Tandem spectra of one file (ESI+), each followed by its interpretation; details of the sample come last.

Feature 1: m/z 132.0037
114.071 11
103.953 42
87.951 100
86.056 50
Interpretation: Likely inorganic or metal-containing ion. Estimated probability 0.80. Elutes at 75 s. CE 35.

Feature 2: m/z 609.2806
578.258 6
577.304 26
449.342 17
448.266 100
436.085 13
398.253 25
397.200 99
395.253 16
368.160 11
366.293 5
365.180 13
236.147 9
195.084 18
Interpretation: Tentatively Reserpine, COC(=O)C1C2CC3c4[nH]c5cc(OC)ccc5c4CCN3CC2CC(OC(=O)c2cc(OC)c(OC)c(OC)c2)C1OC (C33H40N2O9, [M+H]+). This scan alone may not settle the call. Estimated probability 0.52. Elutes at 76 s. CE 35.
Candidates for C33H40N2O9 [M+H]+, with the chance of each: Reserpine, COC(=O)C1C2CC3c4[nH]c5cc(OC)ccc5c4CCN3CC2CC(OC(=O)c2cc(OC)c(OC)c(OC)c2)C1OC, p=0.52; Methoserpidine, COC(=O)C1C2CC3c4[nH]c5ccc(OC)cc5c4CCN3CC2CC(OC(=O)c2cc(OC)c(OC)c(OC)c2)C1OC, p=0.11; other, p=0.37
Peak formulas, by exact mass: m/z 236.147 C10H22NO5+; m/z 365.180 C16H29O9+; m/z 395.253 C21H35N2O5+

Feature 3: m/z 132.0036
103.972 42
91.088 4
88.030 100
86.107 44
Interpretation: Likely inorganic or metal-containing ion. This scan alone may not settle the call. Estimated probability 0.78. Elutes at 76 s. CE 35.

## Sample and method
Source given for the study: Cucurbita maxima
Instrument: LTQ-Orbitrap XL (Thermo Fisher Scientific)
Sample: treatment: boiled; tissue: fruit; isolate: KDRI2022_SE67_CM0001; organism: Cucurbita maxima
Project: LC-MS analysis of boiled squash
